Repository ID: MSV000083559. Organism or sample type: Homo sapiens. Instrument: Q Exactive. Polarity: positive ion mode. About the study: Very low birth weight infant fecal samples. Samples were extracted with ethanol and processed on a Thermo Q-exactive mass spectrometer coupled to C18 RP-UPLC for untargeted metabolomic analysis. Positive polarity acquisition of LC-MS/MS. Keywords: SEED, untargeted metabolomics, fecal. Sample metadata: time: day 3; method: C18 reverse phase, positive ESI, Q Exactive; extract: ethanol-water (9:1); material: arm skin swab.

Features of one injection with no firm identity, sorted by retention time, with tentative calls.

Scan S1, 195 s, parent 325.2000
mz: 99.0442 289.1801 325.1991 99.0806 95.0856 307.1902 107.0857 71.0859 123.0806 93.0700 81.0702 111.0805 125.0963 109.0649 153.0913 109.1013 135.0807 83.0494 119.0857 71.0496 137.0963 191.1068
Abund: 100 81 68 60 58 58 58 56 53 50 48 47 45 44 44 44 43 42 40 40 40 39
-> A weak lead: FA 18:4;O3, C18H28O5, [M+H]+. Confidence 0.56.
Annotated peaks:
  325.1991 precursor
  307.1902 C18H27O4+ loss of H2O
  289.1801 C18H25O3+ loss of 2 H2O
  191.1068 C12H15O2+
  153.0913 C9H13O2+
  137.0963 C9H13O+
  135.0807 C9H11O+
  119.0857 C9H11+
  111.0805 C7H11O+
  109.1013 C8H13+
  109.0649 C7H9O+
  107.0857 C8H11+
  99.0806 C6H11O+
  99.0442 C5H7O2+
  95.0856 C7H11+
  93.0700 C7H9+
  83.0494 C5H7O+
  81.0702 C6H9+
  71.0859 C5H11+
  71.0496 C4H7O+

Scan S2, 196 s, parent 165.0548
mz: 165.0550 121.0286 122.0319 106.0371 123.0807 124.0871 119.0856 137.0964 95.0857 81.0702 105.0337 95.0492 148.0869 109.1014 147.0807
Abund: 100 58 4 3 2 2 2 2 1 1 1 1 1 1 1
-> Tentative composition C9H9O3+. Confidence 0.67.
Annotated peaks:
  165.0550 precursor
  121.0286 C7H5O2+ loss of C2H4O

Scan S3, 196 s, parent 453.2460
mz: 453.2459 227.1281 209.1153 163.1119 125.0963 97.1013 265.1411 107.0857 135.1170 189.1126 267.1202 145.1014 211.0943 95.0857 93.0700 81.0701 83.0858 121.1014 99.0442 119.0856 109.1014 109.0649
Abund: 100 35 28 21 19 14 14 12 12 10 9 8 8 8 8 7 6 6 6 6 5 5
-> Tentative composition C24H37O8+. Another ion of the same compound would help confirm this. Confidence 0.82.
Annotated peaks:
  453.2459 precursor
  227.1281 C12H19O4+
  189.1126 C9H17O4+
  163.1119 C11H15O+
  145.1014 C11H13+
  135.1170 C10H15+
  119.0856 C9H11+
  109.1014 C8H13+
  109.0649 C7H9O+
  107.0857 C8H11+
  99.0442 C5H7O2+
  97.1013 C7H13+
  95.0857 C7H11+
  93.0700 C7H9+
  83.0858 C6H11+
  81.0701 C6H9+

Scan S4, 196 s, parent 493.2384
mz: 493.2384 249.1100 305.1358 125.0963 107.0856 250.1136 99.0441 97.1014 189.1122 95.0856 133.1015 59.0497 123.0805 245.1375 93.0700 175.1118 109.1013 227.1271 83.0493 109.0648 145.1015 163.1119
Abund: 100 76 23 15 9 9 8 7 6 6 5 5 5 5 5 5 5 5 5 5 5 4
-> Ion C24H38NaO9+, likely [M+Na]+ of C24H38O9; structure open. Confidence 0.86.
Annotated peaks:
  493.2384 precursor
  305.1358 C15H22NaO5+
  249.1100 C12H18NaO4+
  189.1122 C9H17O4+
  175.1118 C12H15O+
  163.1119 C11H15O+
  145.1015 C11H13+
  133.1015 C10H13+
  109.1013 C8H13+
  109.0648 C7H9O+
  107.0856 C8H11+
  99.0441 C5H7O2+
  97.1014 C7H13+
  95.0856 C7H11+
  93.0700 C7H9+
  83.0493 C5H7O+
  59.0497 C3H7O+

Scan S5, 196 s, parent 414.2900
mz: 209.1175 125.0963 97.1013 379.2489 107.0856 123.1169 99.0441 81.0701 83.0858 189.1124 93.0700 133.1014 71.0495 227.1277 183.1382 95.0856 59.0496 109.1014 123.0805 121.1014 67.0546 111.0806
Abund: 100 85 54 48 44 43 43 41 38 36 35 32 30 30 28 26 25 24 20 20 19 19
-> Fragments with one fitting formula: 133.1014 C10H13+, 123.1169 C9H15+, 109.1014 C8H13+, 107.0856 C8H11+, 97.1013 C7H13+, 95.0856 C7H11+, 93.0700 C7H9+, 83.0858 C6H11+, 81.0701 C6H9+, 67.0546 C5H7+, 59.0496 C3H7O+.

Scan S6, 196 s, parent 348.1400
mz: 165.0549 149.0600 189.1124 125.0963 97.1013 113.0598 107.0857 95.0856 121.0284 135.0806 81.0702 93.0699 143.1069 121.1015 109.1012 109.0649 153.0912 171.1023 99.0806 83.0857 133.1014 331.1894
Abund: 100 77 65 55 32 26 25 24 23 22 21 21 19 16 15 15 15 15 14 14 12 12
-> Tentative composition C16H23NNaO6+. Another ion of the same compound would help confirm this. Confidence 0.83.
Annotated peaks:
  189.1124 C9H17O4+
  171.1023 C9H15O3+
  165.0549 C9H9O3+
  153.0912 C9H13O2+
  149.0600 C9H9O2+
  143.1069 C8H15O2+
  135.0806 C9H11O+
  133.1014 C10H13+
  121.0284 C7H5O2+
  113.0598 C6H9O2+
  109.1012 C8H13+
  109.0649 C7H9O+
  107.0857 C8H11+
  99.0806 C6H11O+
  97.1013 C7H13+
  95.0856 C7H11+
  93.0699 C7H9+
  83.0857 C6H11+
  81.0702 C6H9+

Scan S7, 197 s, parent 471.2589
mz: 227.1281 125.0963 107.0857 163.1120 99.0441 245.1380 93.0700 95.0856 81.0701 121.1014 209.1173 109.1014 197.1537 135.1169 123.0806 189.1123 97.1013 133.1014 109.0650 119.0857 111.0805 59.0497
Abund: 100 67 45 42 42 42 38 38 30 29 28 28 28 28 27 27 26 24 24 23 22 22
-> Ion C24H39O9+, likely [M+H]+ of C24H38O9; structure open. Confidence 0.79.
Annotated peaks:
  245.1380 C12H21O5+
  227.1281 C12H19O4+
  209.1173 C12H17O3+
  197.1537 C12H21O2+
  189.1123 C9H17O4+
  163.1120 C11H15O+
  135.1169 C10H15+
  133.1014 C10H13+
  119.0857 C9H11+
  111.0805 C7H11O+
  109.1014 C8H13+
  109.0650 C7H9O+
  107.0857 C8H11+
  99.0441 C5H7O2+
  97.1013 C7H13+
  95.0856 C7H11+
  93.0700 C7H9+
  81.0701 C6H9+
  59.0497 C3H7O+

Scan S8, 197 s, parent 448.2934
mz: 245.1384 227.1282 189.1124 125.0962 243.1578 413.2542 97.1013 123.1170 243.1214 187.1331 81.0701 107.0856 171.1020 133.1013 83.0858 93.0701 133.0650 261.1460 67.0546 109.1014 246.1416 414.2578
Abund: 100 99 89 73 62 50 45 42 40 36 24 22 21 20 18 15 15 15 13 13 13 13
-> Tentative composition C22H42NO8+.
Annotated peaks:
  413.2542 C22H37O7+ loss of H2O + NH3
  245.1384 C12H21O5+
  243.1578 C13H23O4+
  243.1214 C12H19O5+
  227.1282 C12H19O4+
  189.1124 C9H17O4+
  187.1331 C10H19O3+
  171.1020 C9H15O3+
  133.1013 C10H13+
  133.0650 C9H9O+
  123.1170 C9H15+
  109.1014 C8H13+
  107.0856 C8H11+
  97.1013 C7H13+
  93.0701 C7H9+
  83.0858 C6H11+
  81.0701 C6H9+
  67.0546 C5H7+
